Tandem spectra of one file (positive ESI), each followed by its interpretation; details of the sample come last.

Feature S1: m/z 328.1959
big peaks, above 40% of base peak | 98.9842, 283.1770 [C12H27O7+ loss of CH3NO], 311.1706 [C13H27O8+ loss of NH3], 328.1960 [precursor]
mid-size peaks, 10-40% | 88.1123, 89.0601 [C4H9O2+], 133.0874 [C6H13O3+ loss of C7H17NO5], 174.9930, 223.9486
small peaks, below 10% | 73.0277 [C3H5O2+], 153.0695 [C12H9+ loss of CH21NO8], 175.9955, 239.1435, 250.9957, 252.0034, 267.9703
-> [M+NH4]+ of C13H26O8; a weak lead is O=COCCOCCOCCOCCOCCOCCO or something close to it. Estimated probability 0.52. Eluted at 951 s.
Candidates for C13H26O8 [M+NH4]+, with the chance of each: O=COCCOCCOCCOCCOCCOCCO, p=40%; not listed, p=60%

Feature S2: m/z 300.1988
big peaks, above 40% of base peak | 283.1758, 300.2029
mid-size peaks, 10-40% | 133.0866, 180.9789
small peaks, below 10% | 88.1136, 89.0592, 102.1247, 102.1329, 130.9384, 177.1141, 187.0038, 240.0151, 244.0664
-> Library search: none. Tentative formulas, best first: C16H30NO2S+ (39% of fragment height). Low-mass fragments fit 89.0592 C4H9O2+, 88.1136 C5H14N+. Eluted at 908 s.

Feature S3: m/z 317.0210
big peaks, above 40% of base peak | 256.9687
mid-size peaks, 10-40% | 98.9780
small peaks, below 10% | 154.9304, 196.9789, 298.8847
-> Reads as inorganic or metal-containing ion. A better scan would help confirm this. Estimated probability 0.51. Eluted at 1078 s.

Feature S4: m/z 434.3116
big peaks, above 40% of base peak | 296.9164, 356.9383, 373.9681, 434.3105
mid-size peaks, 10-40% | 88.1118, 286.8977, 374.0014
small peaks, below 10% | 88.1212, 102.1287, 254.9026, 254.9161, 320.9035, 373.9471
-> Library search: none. No formula scored well. Low-mass fragments fit 102.1287 C6H16N+, 88.1118 C5H14N+. Eluted at 906 s.

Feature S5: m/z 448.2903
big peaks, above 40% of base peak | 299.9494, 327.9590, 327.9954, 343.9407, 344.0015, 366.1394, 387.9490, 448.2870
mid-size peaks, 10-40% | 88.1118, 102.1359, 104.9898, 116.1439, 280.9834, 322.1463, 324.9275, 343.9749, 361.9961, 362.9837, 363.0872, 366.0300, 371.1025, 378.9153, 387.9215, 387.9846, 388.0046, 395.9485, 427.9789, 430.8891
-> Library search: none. No formula scored well. Low-mass fragments fit 116.1439 C7H18N+, 88.1118 C5H14N+. Eluted at 889 s.

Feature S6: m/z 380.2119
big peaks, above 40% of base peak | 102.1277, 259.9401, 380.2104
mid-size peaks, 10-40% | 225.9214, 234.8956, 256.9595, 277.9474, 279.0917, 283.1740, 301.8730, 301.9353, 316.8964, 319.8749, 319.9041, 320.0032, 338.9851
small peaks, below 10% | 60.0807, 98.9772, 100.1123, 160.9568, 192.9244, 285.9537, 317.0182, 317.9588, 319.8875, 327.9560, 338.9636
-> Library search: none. No formula scored well. Low-mass fragments fit 102.1277 C6H16N+, 100.1123 C6H14N+, 60.0807 C3H10N+. Eluted at 980 s.

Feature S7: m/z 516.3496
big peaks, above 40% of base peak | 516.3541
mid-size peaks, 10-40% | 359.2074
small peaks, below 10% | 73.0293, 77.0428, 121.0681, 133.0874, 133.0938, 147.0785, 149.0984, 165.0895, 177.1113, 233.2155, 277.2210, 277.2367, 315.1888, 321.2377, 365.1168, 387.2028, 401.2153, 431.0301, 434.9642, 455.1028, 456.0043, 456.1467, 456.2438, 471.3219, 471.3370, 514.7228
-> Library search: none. No formula scored well. Low-mass fragments fit 133.0874 C6H13O3+, 73.0293 C3H5O2+. Possible markers: 133.0874 (polyethylene glycol unit). Eluted at 967 s.

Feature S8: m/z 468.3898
big peaks, above 40% of base peak | 468.3895 [precursor]
mid-size peaks, 10-40% | 283.1769 [C12H27O7+ loss of C12H27N]
small peaks, below 10% | 88.1152, 89.0617, 102.1295, 133.0837, 381.2256, 451.3609, 451.3827
-> Ion formula probably C24H54NO7+. This spectrum alone may not be enough to confirm it. Estimated probability 0.76. Eluted at 1023 s.
Candidates for C24H50O7 [M+NH4]+, with the chance of each: CCCCCCCCCCOCC(C)OCC(C)OCCOCCOCCOCCO (in silico), p=11%; not listed, p=89%

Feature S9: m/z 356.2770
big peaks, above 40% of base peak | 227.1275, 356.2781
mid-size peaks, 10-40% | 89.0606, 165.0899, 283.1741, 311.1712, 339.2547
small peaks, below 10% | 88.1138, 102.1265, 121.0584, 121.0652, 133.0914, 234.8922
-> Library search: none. Tentative formulas, best first: C20H38NO4+ (46% of fragment height). Low-mass fragments fit 89.0606 C4H9O2+. Possible markers: 89.0606 (polyethylene glycol unit). Eluted at 1079 s.

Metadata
Run type: pooled QC
Method: QTOF positive mode
Title: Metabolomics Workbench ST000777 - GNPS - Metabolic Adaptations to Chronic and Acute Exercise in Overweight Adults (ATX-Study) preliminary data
